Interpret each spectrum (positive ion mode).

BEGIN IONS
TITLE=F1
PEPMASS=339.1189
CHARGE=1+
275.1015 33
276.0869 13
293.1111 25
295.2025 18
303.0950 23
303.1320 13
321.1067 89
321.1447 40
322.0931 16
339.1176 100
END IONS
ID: Losses from the precursor: NH3 to 322.0931. Likely formula C15H18N2O7 ([M+H]+, ion C15H19N2O7+). It comes off at 2.2 min.

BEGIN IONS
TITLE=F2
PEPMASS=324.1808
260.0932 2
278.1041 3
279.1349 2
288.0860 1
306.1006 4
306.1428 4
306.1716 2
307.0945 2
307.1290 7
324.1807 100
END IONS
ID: No annotation. It comes off at 2.0 min.

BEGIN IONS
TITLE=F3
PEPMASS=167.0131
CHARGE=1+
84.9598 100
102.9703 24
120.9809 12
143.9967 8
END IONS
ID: Likely inorganic or metal-containing ion. Estimated probability 0.80. It comes off at 0.8 min.

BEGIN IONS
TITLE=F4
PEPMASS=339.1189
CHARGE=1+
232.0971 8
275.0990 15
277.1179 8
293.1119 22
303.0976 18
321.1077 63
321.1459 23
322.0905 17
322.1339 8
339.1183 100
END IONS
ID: Losses from the precursor: H2O to 321.1077, 2 H2O to 303.0976. Likely formula C15H18N2O7 ([M+H]+, ion C15H19N2O7+). Estimated probability 0.85. It comes off at 1.6 min.

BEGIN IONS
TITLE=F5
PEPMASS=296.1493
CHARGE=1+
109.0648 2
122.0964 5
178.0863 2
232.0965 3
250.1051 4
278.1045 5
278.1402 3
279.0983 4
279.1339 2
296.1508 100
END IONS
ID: Ion formula C15H22NO5+; adduct and structure open. Another ion of the same compound would help confirm this. It comes off at 1.3 min.

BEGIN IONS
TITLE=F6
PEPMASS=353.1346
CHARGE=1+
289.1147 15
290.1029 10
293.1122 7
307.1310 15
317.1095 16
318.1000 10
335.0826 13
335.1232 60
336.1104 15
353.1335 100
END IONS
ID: Losses from the precursor: H2O to 335.1232. Best ion formula, uncertain: C16H21N2O7+. Estimated probability 0.60. It comes off at 2.2 min.

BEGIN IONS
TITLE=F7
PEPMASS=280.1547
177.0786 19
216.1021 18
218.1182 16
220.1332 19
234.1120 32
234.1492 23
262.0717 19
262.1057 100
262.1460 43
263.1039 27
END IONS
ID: Losses from the precursor: CH2O2 to 234.1492, C2H6O to 234.1120, C2H4O2 to 220.1332. It comes off at 2.2 min.

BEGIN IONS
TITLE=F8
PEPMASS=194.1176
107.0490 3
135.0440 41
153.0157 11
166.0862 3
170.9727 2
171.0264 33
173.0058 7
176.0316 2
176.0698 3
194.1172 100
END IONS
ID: Losses from the precursor: C3H9N to 135.0440. Ion formula C11H16NO2+; adduct and structure open. It comes off at 1.1 min.

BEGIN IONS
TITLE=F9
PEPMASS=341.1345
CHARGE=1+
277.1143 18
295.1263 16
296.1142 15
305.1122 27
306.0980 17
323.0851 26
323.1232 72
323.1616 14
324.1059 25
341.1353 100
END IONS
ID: Losses from the precursor: H2O to 323.1232, H2O + NH3 to 306.0980, 2 H2O to 305.1122, CH3NO to 296.1142. Likely formula C15H20N2O7 ([M+H]+, ion C15H21N2O7+). Estimated probability 0.82. It comes off at 2.0 min.

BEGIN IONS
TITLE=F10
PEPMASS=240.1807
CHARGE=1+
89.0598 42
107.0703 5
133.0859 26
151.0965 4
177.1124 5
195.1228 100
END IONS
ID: Losses from the precursor: C2H7N to 195.1228. [M+NH4]+ of C10H22O5, probably 3,6,9,12-Tetraoxatetradecan-1-ol, CCOCCOCCOCCOCCO. Estimated probability 0.73. It comes off at 1.7 min.
Structure candidates for C10H22O5 [M+NH4]+, most likely first: 3,6,9,12-Tetraoxatetradecan-1-ol, CCOCCOCCOCCOCCO (0.73); none of these (0.27)

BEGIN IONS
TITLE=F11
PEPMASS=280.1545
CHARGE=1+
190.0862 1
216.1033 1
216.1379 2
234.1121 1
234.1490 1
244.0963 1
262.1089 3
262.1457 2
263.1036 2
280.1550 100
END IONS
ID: Losses from the precursor: CH2O2 to 234.1490, C2H6O to 234.1121, CH2O2 + H2O to 216.1379. Ion formula C15H22NO4+; adduct and structure open. It comes off at 1.3 min.

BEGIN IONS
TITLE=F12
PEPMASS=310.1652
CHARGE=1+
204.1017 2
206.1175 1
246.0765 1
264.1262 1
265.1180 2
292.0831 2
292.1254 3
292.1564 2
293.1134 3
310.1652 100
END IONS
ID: Best ion formula, uncertain: C16H24NO5+. It comes off at 1.1 min.

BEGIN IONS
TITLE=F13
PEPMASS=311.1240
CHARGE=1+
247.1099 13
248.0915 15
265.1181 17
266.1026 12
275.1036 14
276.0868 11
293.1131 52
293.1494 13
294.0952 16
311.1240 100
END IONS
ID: Losses from the precursor: H2O to 293.1131, 2 H2O to 275.1036, CH3NO to 266.1026, CH2O2 to 265.1181. [M+H]+ of C14H18N2O6; a weak lead is NC(=O)CCC(NC(Cc1ccc(O)cc1)C(=O)O)C(=O)O or something close to it. Estimated probability 0.54. It comes off at 2.1 min.
Structure candidates for C14H18N2O6 [M+H]+, most likely first: NC(=O)CCC(NC(Cc1ccc(O)cc1)C(=O)O)C(=O)O (0.14); none of these (0.86)

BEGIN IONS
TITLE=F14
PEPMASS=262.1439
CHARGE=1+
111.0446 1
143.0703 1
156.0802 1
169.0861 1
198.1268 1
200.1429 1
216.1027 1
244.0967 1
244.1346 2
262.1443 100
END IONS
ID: Losses from the precursor: C2H6O to 216.1027, CH2O2 + H2O to 198.1268. Ion formula C15H20NO3+; adduct and structure open. Estimated probability 0.98. It comes off at 1.6 min.
Structure candidates for C15H19NO3 [M+H]+, most likely first: CC1=C2CC34OC3(C)CC3NC34C(C)CC2OC1=O (0.19); O=CC1=CN2C(c3ccoc3)CCC(CO)C2CC1 (0.03); none of these (0.78)

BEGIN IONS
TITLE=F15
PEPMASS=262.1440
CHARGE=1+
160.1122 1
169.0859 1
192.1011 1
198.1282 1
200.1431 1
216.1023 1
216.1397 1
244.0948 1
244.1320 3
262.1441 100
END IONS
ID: Losses from the precursor: CH2O2 to 216.1397, C2H6O to 216.1023, CH2O2 + H2O to 198.1282. Best ion formula, uncertain: C15H20NO3+. Estimated probability 0.78. It comes off at 1.9 min.

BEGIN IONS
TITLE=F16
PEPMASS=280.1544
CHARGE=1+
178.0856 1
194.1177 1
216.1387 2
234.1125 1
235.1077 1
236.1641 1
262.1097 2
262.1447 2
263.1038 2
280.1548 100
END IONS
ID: Losses from the precursor: H2O to 262.1447, CO2 to 236.1641, C2H6O to 234.1125, CH2O2 + H2O to 216.1387. Best ion formula, uncertain: C15H22NO4+. Estimated probability 0.85. It comes off at 1.4 min.

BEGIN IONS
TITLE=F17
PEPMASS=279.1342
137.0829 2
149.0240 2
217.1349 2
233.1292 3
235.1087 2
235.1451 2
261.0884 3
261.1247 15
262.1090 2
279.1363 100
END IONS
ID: Losses from the precursor: H2O to 261.1247, CO2 to 235.1451, CH2O2 to 233.1292. It comes off at 2.1 min.

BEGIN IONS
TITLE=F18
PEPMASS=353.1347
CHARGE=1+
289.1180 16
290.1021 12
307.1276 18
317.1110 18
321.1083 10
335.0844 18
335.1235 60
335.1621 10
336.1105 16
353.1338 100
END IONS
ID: Losses from the precursor: H2O to 335.1235, CH4O to 321.1083, CH2O2 + H2O to 289.1180. Best ion formula, uncertain: C16H21N2O7+. Estimated probability 0.75. It comes off at 2.1 min.

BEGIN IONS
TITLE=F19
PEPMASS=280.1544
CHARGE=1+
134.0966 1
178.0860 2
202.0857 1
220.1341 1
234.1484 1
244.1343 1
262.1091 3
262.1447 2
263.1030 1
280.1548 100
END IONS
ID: Losses from the precursor: H2O to 262.1447, CH2O2 to 234.1484, C2H4O2 to 220.1341, C6H10O4 to 134.0966. Ion formula C15H22NO4+; adduct and structure open. Estimated probability 0.99. It comes off at 1.8 min.

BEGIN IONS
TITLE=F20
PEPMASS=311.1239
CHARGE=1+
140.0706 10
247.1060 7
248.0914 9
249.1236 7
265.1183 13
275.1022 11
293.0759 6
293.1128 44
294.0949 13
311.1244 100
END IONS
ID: Losses from the precursor: H2O to 293.1128, 2 H2O to 275.1022, CH2O2 to 265.1183. Likely formula C14H18N2O6 ([M+H]+, ion C14H19N2O6+). Estimated probability 0.84. It comes off at 1.5 min.

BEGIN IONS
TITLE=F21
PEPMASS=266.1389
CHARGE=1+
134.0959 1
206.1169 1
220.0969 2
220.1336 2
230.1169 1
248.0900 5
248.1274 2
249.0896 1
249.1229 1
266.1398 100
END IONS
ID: Losses from the precursor: H2O to 248.1274, CH2O2 to 220.1336, C2H6O to 220.0969, C2H4O2 to 206.1169. Ion formula C14H20NO4+; adduct and structure open. Estimated probability 0.99. It comes off at 1.0 min.

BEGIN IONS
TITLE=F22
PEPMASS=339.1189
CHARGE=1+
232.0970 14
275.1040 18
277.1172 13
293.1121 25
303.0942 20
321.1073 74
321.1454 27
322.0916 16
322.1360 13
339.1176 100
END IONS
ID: Losses from the precursor: NH3 to 322.0916, H2O to 321.1073, CH2O2 + H2O to 275.1040. Likely formula C15H18N2O7 ([M+H]+, ion C15H19N2O7+). Estimated probability 0.85. It comes off at 2.0 min.

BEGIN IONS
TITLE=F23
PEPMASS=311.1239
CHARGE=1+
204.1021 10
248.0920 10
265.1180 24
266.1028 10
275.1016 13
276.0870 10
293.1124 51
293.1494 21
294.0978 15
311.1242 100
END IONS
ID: Losses from the precursor: NH3 to 294.0978, H2O to 293.1124, H2O + NH3 to 276.0870, CH2O2 to 265.1180. Likely formula C14H18N2O6 ([M+H]+, ion C14H19N2O6+). Estimated probability 0.85. It comes off at 2.2 min.

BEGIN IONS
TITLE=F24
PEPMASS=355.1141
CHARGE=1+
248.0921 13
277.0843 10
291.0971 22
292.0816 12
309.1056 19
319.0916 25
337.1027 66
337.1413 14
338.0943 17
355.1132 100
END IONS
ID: Losses from the precursor: H2O to 337.1027, CH2O2 + H2O to 291.0971. Likely formula C15H18N2O8 ([M+H]+, ion C15H19N2O8+). Estimated probability 0.85. It comes off at 0.9 min.

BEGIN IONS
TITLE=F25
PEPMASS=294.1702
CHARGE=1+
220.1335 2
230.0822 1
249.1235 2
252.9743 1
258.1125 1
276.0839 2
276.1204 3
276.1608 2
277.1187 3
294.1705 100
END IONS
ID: Losses from the precursor: H2O to 276.1608. Best ion formula, uncertain: C16H24NO4+. It comes off at 2.2 min.

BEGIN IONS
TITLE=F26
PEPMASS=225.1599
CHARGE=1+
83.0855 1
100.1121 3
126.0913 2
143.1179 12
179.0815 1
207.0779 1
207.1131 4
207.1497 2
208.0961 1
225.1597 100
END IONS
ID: Losses from the precursor: H2O to 207.1497. Likely formula C12H20N2O2 ([M+H]+, ion C12H21N2O2+). Estimated probability 0.74. It comes off at 1.6 min.

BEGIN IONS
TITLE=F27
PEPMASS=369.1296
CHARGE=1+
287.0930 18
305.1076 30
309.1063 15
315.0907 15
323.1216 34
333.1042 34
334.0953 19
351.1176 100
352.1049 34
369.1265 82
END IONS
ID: Unknown. It comes off at 2.2 min.

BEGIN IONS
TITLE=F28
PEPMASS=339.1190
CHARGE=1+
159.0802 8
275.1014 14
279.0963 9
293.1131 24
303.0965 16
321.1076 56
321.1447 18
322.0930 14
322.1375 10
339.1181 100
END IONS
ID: Losses from the precursor: NH3 to 322.0930, H2O to 321.1076, CH2O2 to 293.1131. Likely formula C15H18N2O7 ([M+H]+, ion C15H19N2O7+). Estimated probability 0.85. It comes off at 1.3 min.

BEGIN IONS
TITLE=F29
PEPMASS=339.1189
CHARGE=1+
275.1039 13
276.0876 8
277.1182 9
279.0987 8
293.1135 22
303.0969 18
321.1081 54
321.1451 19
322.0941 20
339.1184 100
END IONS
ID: Losses from the precursor: H2O to 321.1081, 2 H2O to 303.0969, CH2O2 to 293.1135, CH2O2 + H2O to 275.1039. Likely formula C15H18N2O7 ([M+H]+, ion C15H19N2O7+). Estimated probability 0.86. It comes off at 1.2 min.

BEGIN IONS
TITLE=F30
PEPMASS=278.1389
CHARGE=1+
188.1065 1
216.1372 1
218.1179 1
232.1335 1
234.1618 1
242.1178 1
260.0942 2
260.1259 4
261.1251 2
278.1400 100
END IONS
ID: Losses from the precursor: 2 H2O to 242.1178, CH2O2 to 232.1335, C2H4O2 to 218.1179. Best ion formula, uncertain: C15H20NO4+. It comes off at 1.1 min.

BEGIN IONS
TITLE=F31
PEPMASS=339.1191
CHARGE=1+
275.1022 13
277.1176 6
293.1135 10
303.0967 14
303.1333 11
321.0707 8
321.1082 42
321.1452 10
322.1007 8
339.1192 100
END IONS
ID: Losses from the precursor: H2O to 321.1082, CH2O2 to 293.1135, CH2O2 + H2O to 275.1022. Likely formula C15H18N2O7 ([M+H]+, ion C15H19N2O7+). Estimated probability 0.73. It comes off at 1.0 min.

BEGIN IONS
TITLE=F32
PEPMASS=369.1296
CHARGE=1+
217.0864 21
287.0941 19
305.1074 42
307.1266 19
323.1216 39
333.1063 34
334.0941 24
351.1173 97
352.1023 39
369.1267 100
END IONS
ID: Losses from the precursor: NH3 to 352.1023. It comes off at 2.1 min.

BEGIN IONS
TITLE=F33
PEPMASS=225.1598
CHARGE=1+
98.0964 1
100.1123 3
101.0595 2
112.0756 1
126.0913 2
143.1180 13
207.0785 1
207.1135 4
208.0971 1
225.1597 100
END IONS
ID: Likely formula C12H20N2O2 ([M+H]+, ion C12H21N2O2+). Estimated probability 0.72. It comes off at 1.5 min.

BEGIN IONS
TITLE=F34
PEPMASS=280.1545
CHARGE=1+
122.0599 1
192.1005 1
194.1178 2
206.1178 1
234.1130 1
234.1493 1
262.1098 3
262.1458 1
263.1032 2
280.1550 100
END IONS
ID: Losses from the precursor: CH2O2 to 234.1493, C2H6O to 234.1130. Ion formula C15H22NO4+; adduct and structure open. It comes off at 1.6 min.

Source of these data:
Source given for the study: environmental samples
Instrument: Q Exactive
Extract: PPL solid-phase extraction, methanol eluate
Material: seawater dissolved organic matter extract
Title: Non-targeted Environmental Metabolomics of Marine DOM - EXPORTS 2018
